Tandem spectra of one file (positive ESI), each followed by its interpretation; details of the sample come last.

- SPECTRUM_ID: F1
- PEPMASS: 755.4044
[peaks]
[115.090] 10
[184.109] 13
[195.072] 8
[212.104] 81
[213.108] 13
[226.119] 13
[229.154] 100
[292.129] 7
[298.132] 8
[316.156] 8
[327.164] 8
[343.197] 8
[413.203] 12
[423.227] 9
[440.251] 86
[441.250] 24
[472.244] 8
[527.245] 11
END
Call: C33H55N8O12+; most likely C33H54N8O12 as [M+H]+. No structure assigned. Retention 2.5 min.
Peak formulas, by exact mass: 226.119 C10H16N3O3+ | 212.104 C9H14N3O3+ | 184.109 C8H14N3O2+

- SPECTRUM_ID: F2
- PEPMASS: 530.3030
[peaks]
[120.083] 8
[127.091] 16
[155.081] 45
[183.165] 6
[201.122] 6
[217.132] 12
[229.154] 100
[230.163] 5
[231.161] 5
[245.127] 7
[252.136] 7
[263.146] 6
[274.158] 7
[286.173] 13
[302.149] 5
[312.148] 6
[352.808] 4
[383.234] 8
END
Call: Tentatively CCC(C)C(NC(=O)C1CCCN1C(=O)CNC(=O)C1CCCN1C(=O)C(N)Cc1ccccc1)C(=O)O or a related isomer (C27H39N5O6, [M+H]+). Likely class: Polypeptides. Retention 2.6 min.
Possible structures for C27H39N5O6 [M+H]+ (probability): CCC(C)C(NC(=O)C1CCCN1C(=O)CNC(=O)C1CCCN1C(=O)C(N)Cc1ccccc1)C(=O)O 36% | CC(C)CC(NC(=O)C1CCCN1C(=O)CNC(=O)C1CCCN1C(=O)C(N)Cc1ccccc1)C(=O)O (in silico) 8% | CCC(C)C(NC(=O)C1CCCN1C(=O)C(Cc1ccccc1)NC(=O)C1CCCN1C(=O)CN)C(=O)O 4% | not listed 52%
Peak formulas, by exact mass: 383.234 C23H31N2O3+ | 312.148 C16H18N5O2+ | 302.149 C16H20N3O3+ | 229.154 C11H21N2O3+ | 201.122 C9H17N2O3+ | 155.081 C7H11N2O2+

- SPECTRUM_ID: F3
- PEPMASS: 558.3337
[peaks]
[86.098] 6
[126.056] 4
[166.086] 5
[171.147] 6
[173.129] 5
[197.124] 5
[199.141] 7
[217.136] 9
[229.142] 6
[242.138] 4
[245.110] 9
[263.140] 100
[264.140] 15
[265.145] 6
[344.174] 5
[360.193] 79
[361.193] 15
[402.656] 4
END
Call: Tentatively CC(C)C(N)C(=O)NC(C(=O)N1CCCC1C(=O)N1CCCC1C(=O)NC(Cc1ccccc1)C(=O)O)C(C)C or a related isomer (C29H43N5O6, [M+H]+). Likely class: Polypeptides. This scan alone may not settle the call. Retention 2.6 min.
Possible structures for C29H43N5O6 [M+H]+ (probability): CC(C)C(N)C(=O)NC(C(=O)N1CCCC1C(=O)N1CCCC1C(=O)NC(Cc1ccccc1)C(=O)O)C(C)C 69% | not listed 31%
Peak formulas, by exact mass: 360.193 C19H26N3O4+ | 344.174 C17H22N5O3+ | 264.140 C18H18NO+ | 263.140 C14H19N2O3+ | 245.110 C17H13N2+ | 229.142 C12H21O4+ | 217.136 C13H17N2O+ | 197.124 C5H17N4O4+ | 173.129 C8H17N2O2+ | 166.086 C9H12NO2+ | 126.056 C6H8NO2+ | 86.098 C5H12N+

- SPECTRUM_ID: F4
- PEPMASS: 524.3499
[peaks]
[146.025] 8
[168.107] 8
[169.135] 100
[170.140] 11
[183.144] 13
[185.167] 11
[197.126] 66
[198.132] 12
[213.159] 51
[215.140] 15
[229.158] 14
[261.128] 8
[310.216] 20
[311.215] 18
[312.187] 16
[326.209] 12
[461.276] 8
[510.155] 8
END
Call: C26H46N5O6+; most likely C26H45N5O6 as [M+H]+. No structure assigned. Likely class: Polypeptides. This scan alone may not settle the call. Retention 2.6 min.
Possible structures for C26H45N5O6 [M+H]+ (probability): CC(C)CC(NC(=O)C(N)C(C)C)C(=O)N1CCCC1C(=O)NC(C(=O)N1CCCC1C(=O)O)C(C)C 48% | CCC(C)C(NC(=O)C(N)C(C)C)C(=O)N1CCCC1C(=O)NC(C(=O)N1CCCC1C(=O)O)C(C)C (in silico) 3% | not listed 49%
Peak formulas, by exact mass: 461.276 C24H37N4O5+ (loss of C2H9NO) | 326.209 C16H28N3O4+ | 312.187 C10H26N5O6+ | 311.215 C13H31N2O6+ | 261.128 C19H17O+ | 229.158 C16H21O+ | 215.140 C10H19N2O3+ | 213.159 C11H21N2O2+ | 197.126 C5H17N4O4+ | 169.135 C9H17N2O+

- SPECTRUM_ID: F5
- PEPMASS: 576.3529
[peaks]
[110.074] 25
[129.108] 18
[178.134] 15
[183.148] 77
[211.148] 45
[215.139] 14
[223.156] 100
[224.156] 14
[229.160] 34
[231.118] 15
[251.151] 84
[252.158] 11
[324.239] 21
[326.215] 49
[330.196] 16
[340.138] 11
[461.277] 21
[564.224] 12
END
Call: C28H46N7O6+; most likely C28H45N7O6 as [M+H]+. No structure assigned. Likely class: Polypeptides. This scan alone may not settle the call. Retention 2.6 min.
Possible structures for C28H45N7O6 [M+H]+ (probability): CC(C)CC(NC(=O)C1CCCN1C(=O)C(CC(C)C)NC(=O)C(N)Cc1cnc[nH]1)C(=O)N1CCCC1C(=O)O 30% | CCC(C)C(NC(=O)C1CCCN1C(=O)C(NC(=O)C(N)Cc1cnc[nH]1)C(C)CC)C(=O)N1CCCC1C(=O)O (in silico) 3% | CCC(C)C(NC(=O)C(N)Cc1cnc[nH]1)C(=O)N1CCCC1C(=O)NC(CC(C)C)C(=O)N1CCCC1C(=O)O (in silico) 3% | not listed 64%
Peak formulas, by exact mass: 461.277 C24H37N4O5+ | 340.138 C12H18N7O5+ | 330.196 C17H24N5O2+ | 229.160 C16H21O+ | 215.139 C10H19N2O3+ | 211.148 C16H19+ | 178.134 C10H16N3+

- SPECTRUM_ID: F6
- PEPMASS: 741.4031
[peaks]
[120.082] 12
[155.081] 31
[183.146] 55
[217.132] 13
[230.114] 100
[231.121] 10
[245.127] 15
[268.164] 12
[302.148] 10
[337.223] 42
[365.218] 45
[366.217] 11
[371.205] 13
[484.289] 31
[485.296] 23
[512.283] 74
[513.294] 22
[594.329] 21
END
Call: Tentatively CCC(C)C(NC(=O)C1CCCN1C(=O)CNC(=O)C1CCCN1C(=O)C(N)Cc1ccccc1)C(=O)N1CCCC1C(=O)NC(CC(N)=O)C(=O)O or a related isomer (C36H52N8O9, [M+H]+). Retention 2.7 min.
Possible structures for C36H52N8O9 [M+H]+ (probability): CCC(C)C(NC(=O)C1CCCN1C(=O)CNC(=O)C1CCCN1C(=O)C(N)Cc1ccccc1)C(=O)N1CCCC1C(=O)NC(CC(N)=O)C(=O)O 63% | CC(C)CC(NC(=O)C1CCCN1C(=O)CNC(=O)C1CCCN1C(=O)C(N)Cc1ccccc1)C(=O)N1CCCC1C(=O)NC(CC(N)=O)C(=O)O (in silico) 3% | not listed 34%
Peak formulas, by exact mass: 155.081 C7H11N2O2+ | 120.082 C8H10N+

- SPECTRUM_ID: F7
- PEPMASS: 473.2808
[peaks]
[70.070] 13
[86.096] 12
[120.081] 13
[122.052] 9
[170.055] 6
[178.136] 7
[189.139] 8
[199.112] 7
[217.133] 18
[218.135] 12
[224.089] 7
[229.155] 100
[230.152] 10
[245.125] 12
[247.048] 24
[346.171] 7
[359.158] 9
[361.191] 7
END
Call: C25H37N4O5+; most likely C25H36N4O5 as [M+H]+. No structure assigned. Likely class: Polypeptides. This scan alone may not settle the call. Retention 2.8 min.
Possible structures for C25H36N4O5 [M+H]+ (probability): CCC(C)C(NC(=O)C1CCCN1C(=O)C(Cc1ccccc1)NC(=O)C1CCCN1)C(=O)O (in silico) 15% | CC(C)CC(NC(=O)C1CCCN1C(=O)C(Cc1ccccc1)NC(=O)C1CCCN1)C(=O)O (in silico) 3% | not listed 82%
Peak formulas, by exact mass: 359.158 C19H23N2O5+ | 245.125 C9H17N4O4+ | 229.155 C11H21N2O3+ | 217.133 C13H17N2O+ | 199.112 C14H15O+ | 189.139 C12H17N2+ | 170.055 C6H8N3O3+ | 120.081 C8H10N+ | 86.096 C5H12N+

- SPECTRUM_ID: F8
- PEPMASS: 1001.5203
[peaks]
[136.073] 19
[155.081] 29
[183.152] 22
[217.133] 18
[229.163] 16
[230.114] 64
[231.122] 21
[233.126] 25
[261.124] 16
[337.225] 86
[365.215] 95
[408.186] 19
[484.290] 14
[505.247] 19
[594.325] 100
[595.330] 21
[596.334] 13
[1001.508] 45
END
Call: C50H69N10O12+; most likely C50H68N10O12 as [M+H]+. No structure assigned. This scan alone may not settle the call. Retention 2.9 min.
Possible structures for C50H68N10O12 [M+H]+ (probability): CCC(C)C(NC(=O)C1CCCN1C(=O)CNC(=O)C1CCCN1C(=O)C(Cc1ccccc1)NC(=O)C1CCCN1C(=O)C(N)Cc1ccc(O)cc1)C(=O)N1CCCC1C(=O)NC(CC(N)=O)C(=O)O 39% | not listed 61%
Peak formulas, by exact mass: 1001.508 C50H69N10O12+ (precursor) | 217.133 C13H17N2O+ | 155.081 C7H11N2O2+ | 136.073 C3H10N3O3+

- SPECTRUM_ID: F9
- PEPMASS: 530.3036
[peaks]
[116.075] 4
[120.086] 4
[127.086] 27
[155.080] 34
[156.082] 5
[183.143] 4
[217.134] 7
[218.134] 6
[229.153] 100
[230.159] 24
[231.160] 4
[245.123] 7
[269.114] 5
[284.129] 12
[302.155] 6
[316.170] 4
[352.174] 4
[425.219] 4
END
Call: Tentatively CCC(C)C(NC(=O)C1CCCN1C(=O)C(Cc1ccccc1)NC(=O)C1CCCN1C(=O)CN)C(=O)O or a related isomer (C27H39N5O6, [M+H]+). Likely class: Polypeptides. Retention 2.9 min.
Possible structures for C27H39N5O6 [M+H]+ (probability): CCC(C)C(NC(=O)C1CCCN1C(=O)C(Cc1ccccc1)NC(=O)C1CCCN1C(=O)CN)C(=O)O 23% | CC(C)CC(NC(=O)C1CCCN1C(=O)C(Cc1ccccc1)NC(=O)C1CCCN1C(=O)CN)C(=O)O 10% | not listed 67%
Peak formulas, by exact mass: 425.219 C23H29N4O4+ | 284.129 C17H18NO3+ | 245.123 C9H17N4O4+ | 229.153 C11H21N2O3+ | 217.134 C13H17N2O+ | 127.086 C6H11N2O+

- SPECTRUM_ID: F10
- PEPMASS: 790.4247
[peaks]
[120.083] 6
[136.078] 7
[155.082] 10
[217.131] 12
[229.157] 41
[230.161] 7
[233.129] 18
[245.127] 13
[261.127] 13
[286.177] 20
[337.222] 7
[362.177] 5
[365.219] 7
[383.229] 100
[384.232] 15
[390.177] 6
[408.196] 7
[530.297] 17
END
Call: Tentatively CCC(C)C(NC(=O)C1CCCN1C(=O)CNC(=O)C1CCCN1C(=O)C(Cc1ccccc1)NC(=O)C1CCCN1C(=O)C(N)Cc1ccc(O)cc1)C(=O)O or a related isomer (C41H55N7O9, [M+H]+). This scan alone may not settle the call. Retention 3.0 min.
Possible structures for C41H55N7O9 [M+H]+ (probability): CCC(C)C(NC(=O)C1CCCN1C(=O)CNC(=O)C1CCCN1C(=O)C(Cc1ccccc1)NC(=O)C1CCCN1C(=O)C(N)Cc1ccc(O)cc1)C(=O)O 63% | not listed 37%
Peak formulas, by exact mass: 233.129 C13H17N2O2+ | 217.131 C8H17N4O3+ | 155.082 C7H11N2O2+

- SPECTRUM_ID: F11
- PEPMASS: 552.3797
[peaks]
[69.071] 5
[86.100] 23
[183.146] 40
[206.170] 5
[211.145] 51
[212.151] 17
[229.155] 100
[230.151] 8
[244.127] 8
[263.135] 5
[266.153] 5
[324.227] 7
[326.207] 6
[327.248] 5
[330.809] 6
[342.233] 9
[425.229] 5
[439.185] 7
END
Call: Ion formula probably C28H50N5O6+. Retention 3.0 min.
Possible structures for C28H49N5O6 [M+H]+ (probability): CCC(C)C(N)C(=O)N1CCCC1C(=O)NC(C(=O)N1CCCC1C(=O)NC(C(=O)O)C(C)CC)C(C)CC (in silico) 13% | not listed 87%
Peak formulas, by exact mass: 342.233 C12H32N5O6+ | 326.207 C16H28N3O4+ | 263.135 C9H19N4O5+ | 230.151 C10H20N3O3+ | 229.155 C11H21N2O3+ | 212.151 C9H18N5O+ | 211.145 C11H19N2O2+ | 69.071 C5H9+

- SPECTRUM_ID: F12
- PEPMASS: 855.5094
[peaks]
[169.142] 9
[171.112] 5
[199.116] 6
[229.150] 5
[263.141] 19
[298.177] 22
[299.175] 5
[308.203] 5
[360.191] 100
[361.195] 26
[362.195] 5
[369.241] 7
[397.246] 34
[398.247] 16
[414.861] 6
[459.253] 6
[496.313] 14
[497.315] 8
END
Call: Tentatively CC(C)C(NC(=O)C(NC(=O)C1CCCN1C(=O)C(N)C(C)O)C(C)C)C(=O)NC(C(=O)N1CCCC1C(=O)N1CCCC1C(=O)NC(Cc1ccccc1)C(=O)O)C(C)C or a related isomer (C43H66N8O10, [M+H]+). Likely class: Polypeptides. This scan alone may not settle the call. Retention 3.0 min.
Possible structures for C43H66N8O10 [M+H]+ (probability): CC(C)C(NC(=O)C(NC(=O)C1CCCN1C(=O)C(N)C(C)O)C(C)C)C(=O)NC(C(=O)N1CCCC1C(=O)N1CCCC1C(=O)NC(Cc1ccccc1)C(=O)O)C(C)C 50% | not listed 50%
Peak formulas, by exact mass: 171.112 C8H15N2O2+

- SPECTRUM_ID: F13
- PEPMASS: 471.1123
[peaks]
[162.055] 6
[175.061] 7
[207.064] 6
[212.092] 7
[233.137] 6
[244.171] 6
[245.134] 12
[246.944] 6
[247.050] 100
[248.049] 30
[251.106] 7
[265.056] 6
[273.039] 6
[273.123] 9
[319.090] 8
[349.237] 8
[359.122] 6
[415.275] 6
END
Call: Ion formula probably C26H16N4NaO4+. This scan alone may not settle the call. Retention 3.4 min.
Peak formulas, by exact mass: 359.122 C25H15N2O+ | 175.061 C8H7N4O+ | 162.055 C9H8NO2+

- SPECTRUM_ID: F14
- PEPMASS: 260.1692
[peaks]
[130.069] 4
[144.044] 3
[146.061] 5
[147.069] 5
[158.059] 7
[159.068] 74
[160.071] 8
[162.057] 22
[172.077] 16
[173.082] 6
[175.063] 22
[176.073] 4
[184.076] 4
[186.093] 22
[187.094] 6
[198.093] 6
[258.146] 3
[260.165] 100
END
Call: Likely calcium adduct ion: CaC15H26N+. Retention 3.5 min.

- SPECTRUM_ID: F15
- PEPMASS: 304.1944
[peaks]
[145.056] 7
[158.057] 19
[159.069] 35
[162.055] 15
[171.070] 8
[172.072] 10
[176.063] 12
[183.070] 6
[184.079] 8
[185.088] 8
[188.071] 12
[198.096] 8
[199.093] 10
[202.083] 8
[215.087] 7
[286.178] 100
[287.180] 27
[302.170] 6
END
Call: Ion formula probably C18H26NO3+. This scan alone may not settle the call. Retention 4.0 min.
Peak formulas, by exact mass: 286.178 C18H24NO2+ (loss of H2O) | 188.071 C11H10NO2+ | 162.055 C9H8NO2+

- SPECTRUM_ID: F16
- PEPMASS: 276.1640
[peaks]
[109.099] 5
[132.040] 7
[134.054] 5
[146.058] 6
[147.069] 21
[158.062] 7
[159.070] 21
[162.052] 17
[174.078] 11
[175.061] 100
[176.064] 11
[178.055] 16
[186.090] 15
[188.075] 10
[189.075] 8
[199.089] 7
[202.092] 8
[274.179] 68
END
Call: Likely calcium adduct ion: CaC15H26NO+. This scan alone may not settle the call. Retention 4.0 min.

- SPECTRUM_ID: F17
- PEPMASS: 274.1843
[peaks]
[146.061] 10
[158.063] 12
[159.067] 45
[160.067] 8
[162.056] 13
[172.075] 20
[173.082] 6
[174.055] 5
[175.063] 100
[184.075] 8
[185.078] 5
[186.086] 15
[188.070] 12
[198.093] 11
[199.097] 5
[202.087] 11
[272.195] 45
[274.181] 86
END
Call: Likely calcium adduct ion: CaC16H28N+. Retention 4.1 min.

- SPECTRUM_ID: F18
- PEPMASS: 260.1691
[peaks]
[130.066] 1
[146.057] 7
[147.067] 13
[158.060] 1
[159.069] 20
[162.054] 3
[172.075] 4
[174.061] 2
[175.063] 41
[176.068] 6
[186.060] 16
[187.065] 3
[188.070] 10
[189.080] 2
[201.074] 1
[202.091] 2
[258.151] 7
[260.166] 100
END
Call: Tentatively 2-heptyl-3-hydroxy-4(1H)-Quinolone, CCCCCCCc1nc2ccccc2c(O)c1O (C16H21NO2, [M+H]+). Retention 4.3 min.
Possible structures for C16H21NO2 [M+H]+ (probability): 2-heptyl-3-hydroxy-4(1H)-Quinolone, CCCCCCCc1nc2ccccc2c(O)c1O 51% | not listed 49%
Peak formulas, by exact mass: 260.166 C16H22NO2+ (precursor) | 188.070 C11H10NO2+ (loss of C5H12) | 172.075 C11H10NO+ (loss of C5H12O) | 162.054 C9H8NO2+ (loss of C7H14)

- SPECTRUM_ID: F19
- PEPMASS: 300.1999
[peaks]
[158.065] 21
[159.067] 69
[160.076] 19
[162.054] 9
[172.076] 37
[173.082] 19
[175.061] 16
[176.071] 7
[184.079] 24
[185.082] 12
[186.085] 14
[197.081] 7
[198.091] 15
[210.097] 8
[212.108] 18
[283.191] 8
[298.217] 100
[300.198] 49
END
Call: Likely calcium adduct ion: CaC18H30N+. Retention 4.6 min.

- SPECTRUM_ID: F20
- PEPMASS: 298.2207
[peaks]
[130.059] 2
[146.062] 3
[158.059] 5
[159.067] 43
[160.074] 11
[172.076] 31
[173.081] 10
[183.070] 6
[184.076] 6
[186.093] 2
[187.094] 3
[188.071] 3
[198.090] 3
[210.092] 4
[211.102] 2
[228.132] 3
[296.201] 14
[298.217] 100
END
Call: Tentatively CCCCCCCCC=CCc1cc(=O)c2ccccc2[nH]1 or a related isomer (C20H27NO, [M+H]+). Likely class: Quinolines and derivatives. Retention 4.7 min.
Possible structures for C20H27NO [M+H]+ (probability): CCCCCCCCC=CCc1cc(=O)c2ccccc2[nH]1 50% | 2-[(E)-dec-1-enyl]-1-methylquinolin-4-one, CCCCCCCCC=Cc1cc(=O)c2ccccc2n1C 6% | 2-octyl-1-prop-1-enylquinolin-4-one, CC=Cn1c(CCCCCCCC)cc(=O)c2ccccc21 4% | not listed 40%
Peak formulas, by exact mass: 298.217 C20H28NO+ (precursor) | 198.090 C13H12NO+ | 186.093 C12H12NO+ | 184.076 C12H10NO+ | 172.076 C11H10NO+ | 160.074 C10H10NO+ | 158.059 C10H8NO+

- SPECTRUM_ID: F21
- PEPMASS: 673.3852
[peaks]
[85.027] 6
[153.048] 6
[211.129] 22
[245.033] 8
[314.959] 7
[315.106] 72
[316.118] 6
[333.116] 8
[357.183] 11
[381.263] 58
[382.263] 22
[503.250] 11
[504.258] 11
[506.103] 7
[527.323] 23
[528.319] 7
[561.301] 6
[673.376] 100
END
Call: Ion formula probably C32H58NaO13+. This scan alone may not settle the call. Retention 4.8 min.
Possible structures for C32H58O13 [M+Na]+ (probability): Rha-Rha-C10-C10, CCCCCCCC(CC(=O)O)OC(=O)CC(CCCCCCC)OC1OC(C)C(O)C(O)C1OC1OC(C)C(O)C(O)C1O 28% | CCCCCCCC(CC(=O)O)OC(=O)CC(CCCCCCC)OC1OC(C)C(O)C(OC2OC(C)C(O)C(O)C2O)C1O 6% | CCCCCC(C)C(CC(=O)O)OC(=O)CC(OC1OC(C)C(O)C(O)C1OC1OC(C)C(O)C(O)C1O)C(C)CCCCC 3% | not listed 63%
Peak formulas, by exact mass: 673.376 C32H58NaO13+ (precursor) | 211.129 C10H20NaO3+

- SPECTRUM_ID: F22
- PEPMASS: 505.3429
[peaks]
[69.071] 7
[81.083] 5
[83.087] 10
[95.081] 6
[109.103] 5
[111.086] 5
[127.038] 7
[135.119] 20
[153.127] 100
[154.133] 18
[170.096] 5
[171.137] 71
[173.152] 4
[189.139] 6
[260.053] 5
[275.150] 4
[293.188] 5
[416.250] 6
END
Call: Likely Rha-C10-C10, CCCCCCCC(CC(=O)O)OC(=O)CC(CCCCCCC)OC1OC(C)C(O)C(O)C1O or a close isomer (C26H48O9, [M+H]+). Likely class: Fatty Acyls. Retention 4.8 min.
Possible structures for C26H48O9 [M+H]+ (probability): Rha-C10-C10, CCCCCCCC(CC(=O)O)OC(=O)CC(CCCCCCC)OC1OC(C)C(O)C(O)C1O 75% | not listed 25%
Peak formulas, by exact mass: 275.150 C13H23O6+ | 173.152 C10H21O2+ | 171.137 C10H19O2+ | 153.127 C10H17O+ | 127.038 C6H7O3+ | 83.087 C6H11+ | 69.071 C5H9+

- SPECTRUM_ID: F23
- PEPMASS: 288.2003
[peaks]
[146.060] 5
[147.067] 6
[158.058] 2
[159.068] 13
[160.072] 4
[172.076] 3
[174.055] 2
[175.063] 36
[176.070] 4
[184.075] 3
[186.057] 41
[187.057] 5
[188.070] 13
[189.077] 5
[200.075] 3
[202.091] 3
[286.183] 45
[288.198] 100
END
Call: Likely calcium adduct ion: CaC17H30N+. Retention 4.9 min.

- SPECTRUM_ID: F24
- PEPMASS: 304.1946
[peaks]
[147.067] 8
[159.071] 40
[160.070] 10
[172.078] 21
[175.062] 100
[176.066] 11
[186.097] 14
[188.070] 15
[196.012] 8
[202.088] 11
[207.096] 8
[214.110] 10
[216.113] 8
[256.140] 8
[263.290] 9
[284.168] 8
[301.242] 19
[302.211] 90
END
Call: Ion formula probably C18H26NO3+. Retention 4.9 min.

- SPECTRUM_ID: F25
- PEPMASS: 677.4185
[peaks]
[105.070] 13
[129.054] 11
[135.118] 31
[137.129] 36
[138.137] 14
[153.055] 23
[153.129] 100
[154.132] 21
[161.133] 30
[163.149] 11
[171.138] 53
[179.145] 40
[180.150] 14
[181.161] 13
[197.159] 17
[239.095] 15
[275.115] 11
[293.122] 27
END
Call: Ion formula probably C34H61O13+. This scan alone may not settle the call. Retention 5.2 min.
Possible structures for C34H60O13 [M+H]+ (probability): CCCCCC=CCCC(CC(=O)OC(CCCCCCC)CC(=O)O)OC1OC(C)C(O)C(O)C1OC1OC(C)C(O)C(O)C1O 18% | CCCCCCC=CCC(CC(=O)O)OC(=O)CC(CCCCCCC)OC1OC(C)C(O)C(O)C1OC1OC(C)C(O)C(O)C1O 11% | not listed 71%
Peak formulas, by exact mass: 293.122 C12H21O8+ | 275.115 C12H19O7+ | 181.161 C12H21O+ | 171.138 C10H19O2+ | 163.149 C12H19+ | 161.133 C12H17+ | 153.129 C10H17O+ | 153.055 C8H9O3+ | 135.118 C10H15+ | 129.054 C6H9O3+ | 105.070 C8H9+

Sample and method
Species: Pseudomonas aeruginosa
Mass spectrometer: microTOF LC
Study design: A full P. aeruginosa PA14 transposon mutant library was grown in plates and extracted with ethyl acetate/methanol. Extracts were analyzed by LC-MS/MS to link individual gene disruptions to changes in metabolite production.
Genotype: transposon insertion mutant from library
Extract: ethyl acetate/methanol
Strain: PA14
Title: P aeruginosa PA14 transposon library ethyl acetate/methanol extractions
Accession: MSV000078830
